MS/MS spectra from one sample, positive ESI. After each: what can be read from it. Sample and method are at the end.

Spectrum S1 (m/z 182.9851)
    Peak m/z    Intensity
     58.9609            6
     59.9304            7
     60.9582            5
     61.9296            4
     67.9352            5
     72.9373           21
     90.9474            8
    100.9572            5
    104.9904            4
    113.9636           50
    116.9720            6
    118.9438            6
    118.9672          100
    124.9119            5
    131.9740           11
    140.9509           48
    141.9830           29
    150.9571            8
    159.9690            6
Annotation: Reads as inorganic or metal-containing ion. Confidence 0.80. tR 4.6 min.

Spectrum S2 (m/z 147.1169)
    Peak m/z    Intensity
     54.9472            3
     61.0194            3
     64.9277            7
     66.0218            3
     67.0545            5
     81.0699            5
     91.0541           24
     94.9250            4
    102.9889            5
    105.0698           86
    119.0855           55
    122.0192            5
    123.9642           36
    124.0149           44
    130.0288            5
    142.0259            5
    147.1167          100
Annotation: Ion formula probably C11H15+. This scan alone may not settle the call. Confidence 0.87. tR 4.2 min.
Assigned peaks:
  147.1167 precursor
  119.0855 C9H11+
  105.0698 C8H9+
  91.0541 C7H7+
  81.0699 C6H9+
  67.0545 C5H7+

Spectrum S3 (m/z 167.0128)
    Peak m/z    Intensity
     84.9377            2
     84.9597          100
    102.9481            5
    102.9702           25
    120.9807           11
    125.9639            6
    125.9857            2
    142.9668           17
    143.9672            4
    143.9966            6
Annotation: Reads as inorganic or metal-containing ion. Confidence 0.80. tR 4.6 min.

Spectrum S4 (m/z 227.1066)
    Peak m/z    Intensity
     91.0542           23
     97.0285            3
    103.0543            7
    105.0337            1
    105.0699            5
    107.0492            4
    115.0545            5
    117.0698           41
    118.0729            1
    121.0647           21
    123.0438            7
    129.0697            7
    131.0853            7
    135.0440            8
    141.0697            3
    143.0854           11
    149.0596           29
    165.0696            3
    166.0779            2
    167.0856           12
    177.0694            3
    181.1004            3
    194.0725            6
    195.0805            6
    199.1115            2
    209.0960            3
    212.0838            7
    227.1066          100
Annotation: Tentatively Pinosylvin methyl ether, COc1cc(O)cc(C=Cc2ccccc2)c1 (C15H14O2, [M+H]+). Class: Stilbenes. Confidence 0.65. tR 4.4 min.
Assigned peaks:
  227.1066 precursor
  212.0838 C14H12O2+•
  209.0960 C15H13O+
  195.0805 C14H11O+
  194.0725 C14H10O+•
  181.1004 C14H13+
  177.0694 C14H9+
  167.0856 C13H11+
  165.0696 C13H9+
  149.0596 C9H9O2+
  143.0854 C11H11+
  141.0697 C11H9+
  135.0440 C8H7O2+
  131.0853 C10H11+
  129.0697 C10H9+
  123.0438 C7H7O2+
  121.0647 C8H9O+
  117.0698 C9H9+
  115.0545 C9H7+
  107.0492 C7H7O+
  105.0699 C8H9+
  103.0543 C8H7+
  97.0285 C5H5O2+
  91.0542 C7H7+
Ranked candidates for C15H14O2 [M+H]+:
  Pinosylvin methyl ether, COc1cc(O)cc(C=Cc2ccccc2)c1, p=0.65
  C=C1C(OC)=CC(=O)C1C=Cc1ccccc1, p=0.04
  5-methoxy-2-[(E)-2-phenylethenyl]phenol, COc1ccc(C=Cc2ccccc2)c(O)c1, p=0.03
  something else, p=0.28

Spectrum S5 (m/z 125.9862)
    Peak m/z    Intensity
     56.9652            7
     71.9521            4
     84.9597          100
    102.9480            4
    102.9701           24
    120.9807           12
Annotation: Reads as calcium adduct ion (CaC3H4NO2+). Confidence 0.65. tR 4.5 min.

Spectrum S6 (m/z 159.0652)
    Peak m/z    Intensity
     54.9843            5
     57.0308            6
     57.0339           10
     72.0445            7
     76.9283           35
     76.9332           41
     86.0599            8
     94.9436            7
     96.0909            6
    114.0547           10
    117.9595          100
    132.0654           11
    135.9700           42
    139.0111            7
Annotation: Reads as inorganic or metal-containing ion. Confidence 0.80. tR 4.3 min.

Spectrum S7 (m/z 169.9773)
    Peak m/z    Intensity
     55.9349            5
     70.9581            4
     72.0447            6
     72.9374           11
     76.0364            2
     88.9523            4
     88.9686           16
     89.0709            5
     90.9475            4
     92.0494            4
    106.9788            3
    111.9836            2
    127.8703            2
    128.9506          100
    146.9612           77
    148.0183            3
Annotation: Reads as inorganic or metal-containing ion. Confidence 0.80. tR 4.3 min.

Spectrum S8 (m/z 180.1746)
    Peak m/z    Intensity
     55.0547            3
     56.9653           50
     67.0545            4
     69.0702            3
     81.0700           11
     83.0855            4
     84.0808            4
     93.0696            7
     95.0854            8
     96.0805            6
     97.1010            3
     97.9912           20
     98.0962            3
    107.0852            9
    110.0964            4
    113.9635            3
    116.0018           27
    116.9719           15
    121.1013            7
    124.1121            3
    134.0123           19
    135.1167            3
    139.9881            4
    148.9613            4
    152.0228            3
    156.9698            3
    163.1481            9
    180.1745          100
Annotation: The ion is C12H22N+. This scan alone may not settle the call. Some main peaks are unassigned, so the spectrum may be mixed. tR 4.3 min.

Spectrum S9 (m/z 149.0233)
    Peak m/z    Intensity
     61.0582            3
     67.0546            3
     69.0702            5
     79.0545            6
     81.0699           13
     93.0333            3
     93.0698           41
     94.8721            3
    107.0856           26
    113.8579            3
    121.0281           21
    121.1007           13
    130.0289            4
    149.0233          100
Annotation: The ion is C8H5O3+. This scan alone may not settle the call. tR 4.5 min.

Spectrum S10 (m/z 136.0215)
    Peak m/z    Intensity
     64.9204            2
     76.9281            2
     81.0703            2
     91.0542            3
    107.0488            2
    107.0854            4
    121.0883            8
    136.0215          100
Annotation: Formula: undetermined. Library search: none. tR 4.4 min.

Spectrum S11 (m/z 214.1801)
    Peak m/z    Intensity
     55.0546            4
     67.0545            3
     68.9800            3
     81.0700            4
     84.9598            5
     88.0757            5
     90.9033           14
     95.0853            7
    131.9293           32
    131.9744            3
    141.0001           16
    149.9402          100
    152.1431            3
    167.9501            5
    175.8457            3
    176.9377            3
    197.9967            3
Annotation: Ion formula probably C12H24NO2+. The call may need more than this one scan. Some main peaks are unassigned, so the spectrum may be mixed. tR 4.2 min.

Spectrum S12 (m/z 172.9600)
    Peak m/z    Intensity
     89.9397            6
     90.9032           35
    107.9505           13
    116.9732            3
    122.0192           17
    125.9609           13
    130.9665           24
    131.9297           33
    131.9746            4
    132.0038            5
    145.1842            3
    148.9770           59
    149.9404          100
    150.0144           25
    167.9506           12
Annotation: Reads as inorganic or metal-containing ion. Confidence 0.80. tR 4.5 min.

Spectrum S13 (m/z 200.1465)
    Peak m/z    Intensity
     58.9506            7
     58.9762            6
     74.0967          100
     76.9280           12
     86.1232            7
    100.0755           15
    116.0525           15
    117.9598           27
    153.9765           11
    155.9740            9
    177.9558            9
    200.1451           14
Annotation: Ion formula probably C11H22NS+. The call may need more than this one scan. Confidence 0.83. tR 4.4 min.
Assigned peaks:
  200.1451 precursor
  116.0525 C5H10NS+
  74.0967 C4H12N+

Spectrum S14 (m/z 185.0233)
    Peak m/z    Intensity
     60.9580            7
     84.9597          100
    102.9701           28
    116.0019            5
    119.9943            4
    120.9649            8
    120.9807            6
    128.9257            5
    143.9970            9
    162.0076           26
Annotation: Reads as calcium adduct ion (CaC5H9N2O3+). Confidence 0.93. tR 4.4 min.

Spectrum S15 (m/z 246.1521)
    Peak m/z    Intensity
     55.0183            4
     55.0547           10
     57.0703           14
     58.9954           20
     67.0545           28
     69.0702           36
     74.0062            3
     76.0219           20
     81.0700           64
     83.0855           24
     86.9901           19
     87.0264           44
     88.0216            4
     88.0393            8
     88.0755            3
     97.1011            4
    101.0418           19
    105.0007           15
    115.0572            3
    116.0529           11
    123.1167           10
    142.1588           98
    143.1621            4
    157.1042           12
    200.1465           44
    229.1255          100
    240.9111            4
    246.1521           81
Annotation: [M+H]+ of C12H23NO2S, probably 2-octyl-1,3-thiazolidine-4-carboxylic acid, CCCCCCCCC1NC(C(=O)O)CS1. Class: Carboxylic acids and derivatives. Confidence 0.70. tR 4.3 min.
Assigned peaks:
  246.1521 precursor
  229.1255 C12H21O2S+
  200.1465 C11H22NS+
  157.1042 C9H17S+
  142.1588 C9H20N+
  123.1167 C9H15+
  116.0529 C5H10NS+
  105.0007 C3H5O2S+
  101.0418 C5H9S+
  88.0393 C3H6NO2+
  87.0264 C4H7S+
  86.9901 C3H3OS+
  83.0855 C6H11+
  81.0700 C6H9+
  76.0219 C2H6NS+
  69.0702 C5H9+
  67.0545 C5H7+
  58.9954 C2H3S+
  57.0703 C4H9+ (piece *CCCC)
  55.0547 C4H7+
  55.0183 C3H3O+
Ranked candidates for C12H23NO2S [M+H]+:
  2-octyl-1,3-thiazolidine-4-carboxylic acid, CCCCCCCCC1NC(C(=O)O)CS1, p=0.70
  something else, p=0.30

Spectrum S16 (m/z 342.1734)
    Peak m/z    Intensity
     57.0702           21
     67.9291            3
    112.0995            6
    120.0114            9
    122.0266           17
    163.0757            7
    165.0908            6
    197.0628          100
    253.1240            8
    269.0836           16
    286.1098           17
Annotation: Likely formula C17H27NO4S ([M+H]+, ion C17H28NO4S+). Confidence 0.78. tR 4.6 min.
Assigned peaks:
  286.1098 C13H20NO4S+
  269.0836 C13H17O4S+
  197.0628 C10H13O2S+
  165.0908 C10H13O2+
  163.0757 C10H11O2+
  122.0266 C3H8NO2S+
  120.0114 C3H6NO2S+
  57.0702 C4H9+
Ranked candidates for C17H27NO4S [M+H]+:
  CC(C)(C)c1cc(C(C)(C)C)c(SCC(N)C(=O)O)c(O)c1O, p=0.09
  CC(C)(C)c1cc(O)c(C(C)(C)C)c(SCC(N)C(=O)O)c1O (in silico), p=0.03
  something else, p=0.88

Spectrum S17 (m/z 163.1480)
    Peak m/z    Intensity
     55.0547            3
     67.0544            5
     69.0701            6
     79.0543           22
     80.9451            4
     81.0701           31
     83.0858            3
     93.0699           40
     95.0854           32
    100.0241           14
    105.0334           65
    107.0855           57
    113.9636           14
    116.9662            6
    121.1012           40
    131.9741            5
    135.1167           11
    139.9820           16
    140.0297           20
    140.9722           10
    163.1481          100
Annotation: The ion is C12H19+. May be an in-source fragment. Confidence 0.99. tR 4.3 min.
Assigned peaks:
  163.1481 precursor
  135.1167 C10H15+
  121.1012 C9H13+
  107.0855 C8H11+
  95.0854 C7H11+
  93.0699 C7H9+
  83.0858 C6H11+
  81.0701 C6H9+
  79.0543 C6H7+
  69.0701 C5H9+
  67.0544 C5H7+

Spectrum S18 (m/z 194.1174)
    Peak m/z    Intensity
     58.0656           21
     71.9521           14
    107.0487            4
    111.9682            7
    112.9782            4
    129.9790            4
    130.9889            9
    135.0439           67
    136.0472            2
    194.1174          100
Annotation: Likely formula C11H16NO2 ([M]+, ion C11H16NO2+). Confidence 0.81. tR 4.2 min.
Assigned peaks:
  194.1174 precursor
  135.0439 C8H7O2+
  107.0487 C7H7O+
  58.0656 C3H8N+
Ranked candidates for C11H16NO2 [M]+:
  (4-carboxyphenyl)methyl-trimethylazanium, C[N+](C)(C)Cc1ccc(C(=O)O)cc1, p=0.48
  (3-carboxyphenyl)methyl-trimethylazanium, C[N+](C)(C)Cc1cccc(C(=O)O)c1, p=0.03
  something else, p=0.49

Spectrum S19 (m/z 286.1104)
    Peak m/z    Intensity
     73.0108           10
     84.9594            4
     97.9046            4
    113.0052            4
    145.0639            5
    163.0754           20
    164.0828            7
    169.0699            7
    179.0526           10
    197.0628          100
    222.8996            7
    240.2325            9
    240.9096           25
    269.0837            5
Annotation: Ion formula probably C13H20NO4S+. This scan alone may not settle the call. Confidence 0.82. tR 4.6 min.
Assigned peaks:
  269.0837 C13H17O4S+
  197.0628 C10H13O2S+
  179.0526 C10H11OS+
  163.0754 C10H11O2+
  145.0639 C10H9O+
  113.0052 C5H5OS+
  73.0108 C3H5S+

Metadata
Species: Rattus norvegicus
MS platform: Q Exactive
Preparation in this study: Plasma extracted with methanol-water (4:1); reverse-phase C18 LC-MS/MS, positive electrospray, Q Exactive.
Run details: extract: methanol-water (4:1); latitude and longitude as deposited: 40.10 N, 102.50 W; material: blood plasma; light cycle: circadian disruption; treatment: prebiotic diet; time: day 60; strain: Sprague-Dawley; method: C18 reverse phase, positive mode, Q Exactive
Data set: ONR Primary - Rat - plasma
Tags: GNPS, ONR, sleep, metabolomics
Repository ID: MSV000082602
